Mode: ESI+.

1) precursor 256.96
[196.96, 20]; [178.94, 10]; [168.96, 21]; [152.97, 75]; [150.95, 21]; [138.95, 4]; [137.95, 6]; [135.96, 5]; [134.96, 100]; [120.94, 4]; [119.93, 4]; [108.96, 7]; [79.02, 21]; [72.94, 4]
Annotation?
Likely inorganic or metal-containing ion. Estimated probability 0.80. tR 105 s.

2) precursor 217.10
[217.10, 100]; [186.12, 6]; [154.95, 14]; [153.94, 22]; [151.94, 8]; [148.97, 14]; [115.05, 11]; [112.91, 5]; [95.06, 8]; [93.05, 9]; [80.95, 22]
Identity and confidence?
Likely inorganic or metal-containing ion. A better scan would help confirm this. Estimated probability 0.75. tR 373 s.

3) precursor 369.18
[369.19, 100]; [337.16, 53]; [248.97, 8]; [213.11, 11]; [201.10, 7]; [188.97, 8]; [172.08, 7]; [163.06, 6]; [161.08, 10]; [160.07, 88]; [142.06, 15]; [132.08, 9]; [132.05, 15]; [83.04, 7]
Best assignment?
[M+H]+ of C21H24N2O4; a weak lead is Mitraphylline, COC(=O)C1=COC(C)C2CN3CCC4(C(=O)Nc5ccccc54)C3CC12 or something close to it. Estimated probability 0.69. tR 142 s.
Structure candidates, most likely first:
  35% Mitraphylline, COC(=O)C1=COC(C)C2CN3CCC4(C(=O)Nc5ccccc54)C3CC12 as [M+H]+
  14% 18,19-dehydrocorynoxinic acid B, C=CC1CN2CCC3(C(=O)Nc4ccccc43)C2CC1C(=COC)C(=O)O as [M+H]+
  11% COC(=O)C1=COC(C)C2CN3CCC4(Nc5ccccc5C4=O)C3CC12 as [M+H]+
  3% COC(=O)C1C(O)OC(C)C2CN3CCC4(C(=O)Nc5ccccc54)C3CC21 as [M+H-H2O]+
  37% not listed

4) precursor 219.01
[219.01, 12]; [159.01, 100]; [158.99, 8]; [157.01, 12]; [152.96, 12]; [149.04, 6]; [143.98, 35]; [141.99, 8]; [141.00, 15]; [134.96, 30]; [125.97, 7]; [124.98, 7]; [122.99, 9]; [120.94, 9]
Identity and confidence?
Likely inorganic or metal-containing ion. A better scan would help confirm this. Estimated probability 0.73. tR 90 s.

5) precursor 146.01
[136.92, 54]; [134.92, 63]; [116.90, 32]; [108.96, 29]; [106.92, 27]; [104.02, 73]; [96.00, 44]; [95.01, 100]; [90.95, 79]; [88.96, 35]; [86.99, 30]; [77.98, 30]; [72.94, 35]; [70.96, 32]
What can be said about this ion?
Likely inorganic or metal-containing ion. A better scan would help confirm this. Estimated probability 0.76. tR 34 s.

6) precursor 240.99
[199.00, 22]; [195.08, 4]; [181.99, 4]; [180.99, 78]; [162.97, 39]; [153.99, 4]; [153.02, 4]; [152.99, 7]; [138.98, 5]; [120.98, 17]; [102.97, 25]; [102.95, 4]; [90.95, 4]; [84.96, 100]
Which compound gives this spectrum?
Likely inorganic or metal-containing ion. Estimated probability 0.80. tR 97 s.

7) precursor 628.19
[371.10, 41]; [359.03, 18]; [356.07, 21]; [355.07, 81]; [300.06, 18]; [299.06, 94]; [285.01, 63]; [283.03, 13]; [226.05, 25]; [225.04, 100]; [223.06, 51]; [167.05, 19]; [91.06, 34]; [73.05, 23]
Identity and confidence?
Likely siloxane background ion. Estimated probability 0.95. tR 304 s.

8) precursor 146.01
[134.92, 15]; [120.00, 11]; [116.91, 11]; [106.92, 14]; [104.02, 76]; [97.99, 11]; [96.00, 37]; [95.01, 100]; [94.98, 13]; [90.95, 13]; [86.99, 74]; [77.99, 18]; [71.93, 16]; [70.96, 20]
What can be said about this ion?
Likely inorganic or metal-containing ion. A better scan would help confirm this. Estimated probability 0.77. tR 164 s.

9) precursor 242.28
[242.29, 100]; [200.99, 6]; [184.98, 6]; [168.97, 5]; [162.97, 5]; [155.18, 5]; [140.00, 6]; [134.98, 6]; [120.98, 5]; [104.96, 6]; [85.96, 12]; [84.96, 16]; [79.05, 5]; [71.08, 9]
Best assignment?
Best ion formula, uncertain: C16H36N+. A better scan would help confirm this. tR 228 s.

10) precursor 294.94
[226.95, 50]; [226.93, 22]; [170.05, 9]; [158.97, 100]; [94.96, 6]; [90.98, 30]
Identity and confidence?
Reads as salt cluster ion (C4O4F6Na3+). Estimated probability 0.97. tR 441 s.

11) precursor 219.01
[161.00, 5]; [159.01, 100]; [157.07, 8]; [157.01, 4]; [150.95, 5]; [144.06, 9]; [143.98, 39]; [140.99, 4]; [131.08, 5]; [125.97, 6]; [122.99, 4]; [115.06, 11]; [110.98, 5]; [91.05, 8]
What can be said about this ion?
Likely inorganic or metal-containing ion. A better scan would help confirm this. Estimated probability 0.69. tR 138 s.

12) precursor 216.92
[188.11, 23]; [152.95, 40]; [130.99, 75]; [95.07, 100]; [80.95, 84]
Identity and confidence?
Best ion formula, uncertain: C5H4Cl3O3+. tR 415 s.

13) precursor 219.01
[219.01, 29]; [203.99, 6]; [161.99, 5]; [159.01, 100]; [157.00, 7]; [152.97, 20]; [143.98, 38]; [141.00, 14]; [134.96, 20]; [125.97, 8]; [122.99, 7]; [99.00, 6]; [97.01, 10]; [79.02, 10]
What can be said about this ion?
Likely inorganic or metal-containing ion. A better scan would help confirm this. Estimated probability 0.53. tR 45 s.

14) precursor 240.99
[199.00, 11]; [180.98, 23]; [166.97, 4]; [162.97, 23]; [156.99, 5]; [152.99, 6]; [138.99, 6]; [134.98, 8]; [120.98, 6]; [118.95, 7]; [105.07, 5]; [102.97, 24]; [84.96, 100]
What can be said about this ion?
Likely inorganic or metal-containing ion. Estimated probability 0.80. tR 160 s.

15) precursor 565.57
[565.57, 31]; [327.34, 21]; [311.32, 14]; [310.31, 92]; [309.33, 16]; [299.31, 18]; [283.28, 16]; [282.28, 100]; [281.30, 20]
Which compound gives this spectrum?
[M+H]+ of C36H72N2O2; probably N-[2-(hexadecanoylamino)ethyl]octadecanamide, CCCCCCCCCCCCCCCCCC(=O)NCCNC(=O)CCCCCCCCCCCCCCC or a near isomer. Class: Fatty Acyls. Estimated probability 0.73. tR 338 s.
Structure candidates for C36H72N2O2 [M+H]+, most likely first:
  73% N-[2-(hexadecanoylamino)ethyl]octadecanamide, CCCCCCCCCCCCCCCCCC(=O)NCCNC(=O)CCCCCCCCCCCCCCC
  27% not listed

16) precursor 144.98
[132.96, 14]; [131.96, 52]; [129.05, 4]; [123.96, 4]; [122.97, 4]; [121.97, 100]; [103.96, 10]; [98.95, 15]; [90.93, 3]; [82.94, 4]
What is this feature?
Likely inorganic or metal-containing ion. Estimated probability 0.80. tR 361 s.

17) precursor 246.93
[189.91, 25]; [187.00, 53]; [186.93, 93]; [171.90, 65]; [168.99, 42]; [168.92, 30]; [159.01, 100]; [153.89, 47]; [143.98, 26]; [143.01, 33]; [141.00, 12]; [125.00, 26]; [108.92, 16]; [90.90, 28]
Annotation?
Likely inorganic or metal-containing ion. A better scan would help confirm this. Estimated probability 0.75. tR 162 s.

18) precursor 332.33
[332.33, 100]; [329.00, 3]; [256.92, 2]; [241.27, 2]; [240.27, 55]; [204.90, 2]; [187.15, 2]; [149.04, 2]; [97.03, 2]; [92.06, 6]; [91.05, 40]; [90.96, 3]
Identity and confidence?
[M]+ of C23H42N; probably Benzyl-dimethyl-tetradecylammonium, CCCCCCCCCCCCCC[N+](C)(C)Cc1ccccc1 or a near isomer. Class: Benzene and substituted derivatives. A better scan would help confirm this. Estimated probability 0.79. tR 239 s.
Structure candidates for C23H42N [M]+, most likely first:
  79% Benzyl-dimethyl-tetradecylammonium, CCCCCCCCCCCCCC[N+](C)(C)Cc1ccccc1
  21% not listed

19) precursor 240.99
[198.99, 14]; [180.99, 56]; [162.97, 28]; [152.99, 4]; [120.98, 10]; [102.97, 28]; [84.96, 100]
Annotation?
Likely inorganic or metal-containing ion. Estimated probability 0.80. tR 37 s.

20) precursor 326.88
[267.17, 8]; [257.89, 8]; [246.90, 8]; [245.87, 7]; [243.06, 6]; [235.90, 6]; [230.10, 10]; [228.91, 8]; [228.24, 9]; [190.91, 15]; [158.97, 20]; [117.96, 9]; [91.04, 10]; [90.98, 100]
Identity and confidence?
Reads as salt cluster ion (C2H6O6Cl2Na4K+). Estimated probability 0.97. tR 440 s.

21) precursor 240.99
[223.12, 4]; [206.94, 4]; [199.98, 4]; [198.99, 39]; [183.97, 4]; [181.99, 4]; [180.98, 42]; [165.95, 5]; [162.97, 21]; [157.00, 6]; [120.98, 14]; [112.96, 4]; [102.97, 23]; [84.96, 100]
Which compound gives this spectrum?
Likely inorganic or metal-containing ion. Estimated probability 0.80. tR 216 s.

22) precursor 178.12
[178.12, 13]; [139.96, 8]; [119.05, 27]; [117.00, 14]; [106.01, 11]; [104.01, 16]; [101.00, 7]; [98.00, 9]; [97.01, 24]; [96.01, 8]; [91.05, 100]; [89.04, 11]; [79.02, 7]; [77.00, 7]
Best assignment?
Best ion formula, uncertain: C11H16NO+. Estimated probability 0.90. tR 219 s.

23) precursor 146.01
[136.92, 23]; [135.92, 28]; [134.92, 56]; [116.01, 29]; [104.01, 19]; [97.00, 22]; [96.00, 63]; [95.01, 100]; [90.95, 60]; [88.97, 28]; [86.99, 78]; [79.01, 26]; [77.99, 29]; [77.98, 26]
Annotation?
Likely inorganic or metal-containing ion. A better scan would help confirm this. Estimated probability 0.72. tR 118 s.

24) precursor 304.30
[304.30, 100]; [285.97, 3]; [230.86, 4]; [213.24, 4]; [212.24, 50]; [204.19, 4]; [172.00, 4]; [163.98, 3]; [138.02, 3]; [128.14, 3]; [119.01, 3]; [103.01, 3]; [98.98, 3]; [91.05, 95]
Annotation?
Composition C21H38N+; not identified further. A better scan would help confirm this. Estimated probability 0.91. tR 222 s.

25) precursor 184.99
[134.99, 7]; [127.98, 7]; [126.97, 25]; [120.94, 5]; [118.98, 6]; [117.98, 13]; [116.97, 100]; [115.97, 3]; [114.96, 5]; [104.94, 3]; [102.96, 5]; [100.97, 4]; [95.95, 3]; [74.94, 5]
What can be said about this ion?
Likely inorganic or metal-containing ion. Estimated probability 0.80. tR 377 s.

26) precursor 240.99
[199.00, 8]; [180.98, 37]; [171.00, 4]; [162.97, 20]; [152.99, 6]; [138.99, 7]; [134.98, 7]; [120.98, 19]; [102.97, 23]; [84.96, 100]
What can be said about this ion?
Likely inorganic or metal-containing ion. Estimated probability 0.80. tR 67 s.

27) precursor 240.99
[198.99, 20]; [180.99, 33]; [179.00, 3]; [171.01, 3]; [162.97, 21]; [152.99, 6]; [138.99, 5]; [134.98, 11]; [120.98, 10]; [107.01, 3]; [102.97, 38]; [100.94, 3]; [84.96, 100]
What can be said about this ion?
Likely inorganic or metal-containing ion. Estimated probability 0.80. tR 188 s.

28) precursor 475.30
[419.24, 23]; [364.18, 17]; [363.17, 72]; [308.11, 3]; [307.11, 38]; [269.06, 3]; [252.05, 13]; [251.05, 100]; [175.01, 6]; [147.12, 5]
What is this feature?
Tentatively bis(2,4-ditert-butylphenyl) hydrogen phosphate, CC(C)(C)c1ccc(OP(=O)(O)Oc2ccc(C(C)(C)C)cc2C(C)(C)C)c(C(C)(C)C)c1 (C28H43O4P, [M+H]+). Class: Organic phosphoric acids and derivatives. Estimated probability 0.56. tR 288 s.
Structure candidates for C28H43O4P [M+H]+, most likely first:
  56% bis(2,4-ditert-butylphenyl) hydrogen phosphate, CC(C)(C)c1ccc(OP(=O)(O)Oc2ccc(C(C)(C)C)cc2C(C)(C)C)c(C(C)(C)C)c1
  44% not listed

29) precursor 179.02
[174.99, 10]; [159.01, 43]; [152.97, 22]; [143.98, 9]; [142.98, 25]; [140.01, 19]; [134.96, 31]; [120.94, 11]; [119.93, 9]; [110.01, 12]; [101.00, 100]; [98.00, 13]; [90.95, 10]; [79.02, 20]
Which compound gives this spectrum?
Best ion formula, uncertain: C4H12NaO2S2+. A better scan would help confirm this. tR 83 s.

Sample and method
Mass spectrometer: Maxis II HD Bruker q-TOF
Study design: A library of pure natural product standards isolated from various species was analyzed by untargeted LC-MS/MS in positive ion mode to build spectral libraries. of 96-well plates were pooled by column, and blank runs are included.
This injection: run type: standard
Dataset: NIH NPAC ACONN Natural Products 2179 Standards analyzed by untargeted LC-MS/MS in positive ion mode part 2
Keywords: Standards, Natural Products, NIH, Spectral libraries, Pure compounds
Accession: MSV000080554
